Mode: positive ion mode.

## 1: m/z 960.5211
69.0699=5 = C5H9+
70.0652=100 = C4H8N+
72.0808=35 = C4H10N+
74.0601=10 = C3H8NO+
83.0603=11 = C4H7N2+
84.0445=52 = C4H6NO+
84.0808=89 = C5H10N+
85.0840=6
86.0964=87 = C5H12N+
87.0997=5
91.0543=12 = C7H7+
101.0711=11 = C4H9N2O+
102.0550=12 = C4H8NO2+
104.0529=7
110.0713=40 = C5H8N3+
112.0868=7 = C5H10N3+
115.0867=6 = C5H11N2O+
120.0808=34 = C8H10N+
129.0659=5 = C5H9N2O2+
129.1023=45 = C6H13N2O+
136.0758=24 = C8H10NO+
159.0915=5 = C10H11N2+
ID: Tentative composition C49H70N9O11+. This spectrum alone may not be enough to confirm it. RT 5.9 min.

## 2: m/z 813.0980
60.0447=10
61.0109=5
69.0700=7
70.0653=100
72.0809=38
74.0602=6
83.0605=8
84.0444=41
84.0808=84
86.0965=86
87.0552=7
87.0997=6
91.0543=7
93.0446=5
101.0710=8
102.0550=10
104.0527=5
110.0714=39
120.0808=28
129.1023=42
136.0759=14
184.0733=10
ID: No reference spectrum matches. No formula scored well. Small ions: 136.0759 C8H10NO+, 129.1023 C6H13N2O+, 120.0808 C8H10N+, 110.0714 C5H8N3+, 102.0550 C4H8NO2+, 101.0710 C4H9N2O+, 91.0543 C7H7+, 87.0552 C3H7N2O+, 86.0965 C5H12N+, 84.0808 C5H10N+, 84.0444 C4H6NO+, 83.0605 C4H7N2+, 74.0602 C3H8NO+, 72.0809 C4H10N+, 70.0653 C4H8N+, 69.0700 C5H9+, 60.0447 C2H6NO+. Often a marker: 120.0808 (phenylalanine immonium), 110.0714 (histidine immonium), 84.0808 (lysine or pipecolate immonium); isomers are possible. RT 6.0 min.

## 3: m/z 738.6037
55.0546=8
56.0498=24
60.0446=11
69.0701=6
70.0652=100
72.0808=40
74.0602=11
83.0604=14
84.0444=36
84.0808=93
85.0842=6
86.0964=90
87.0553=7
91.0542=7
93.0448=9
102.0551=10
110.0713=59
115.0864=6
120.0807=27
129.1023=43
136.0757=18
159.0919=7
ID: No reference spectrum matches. No formula scored well. Small ions: 159.0919 C10H11N2+, 136.0757 C8H10NO+, 129.1023 C6H13N2O+, 120.0807 C8H10N+, 115.0864 C5H11N2O+, 110.0713 C5H8N3+, 102.0551 C4H8NO2+, 93.0448 C5H5N2+, 91.0542 C7H7+, 87.0553 C3H7N2O+, 86.0964 C5H12N+, 84.0808 C5H10N+, 84.0444 C4H6NO+, 83.0604 C4H7N2+, 74.0602 C3H8NO+, 72.0808 C4H10N+, 70.0652 C4H8N+, 69.0701 C5H9+, 60.0446 C2H6NO+, 56.0498 C3H6N+, 55.0546 C4H7+. Often a marker: 136.0757 (tyrosine immonium), 120.0807 (phenylalanine immonium), 110.0713 (histidine immonium); isomers are possible. RT 6.0 min.

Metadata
Species: Mus musculus
MS platform: Q Exactive
Study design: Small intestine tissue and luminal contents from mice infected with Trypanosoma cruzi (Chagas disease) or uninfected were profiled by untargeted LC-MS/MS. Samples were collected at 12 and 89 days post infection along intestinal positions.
Distance from anus: 35 cm
Method: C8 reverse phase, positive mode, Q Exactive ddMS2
Treatment: Trypanosoma cruzi infection
Setting: jejunum
Material: small intestine tissue
Time: 89 days post infection
Health: Chagas disease
Project: Mice GIMap Small-Intestine Positive
MassIVE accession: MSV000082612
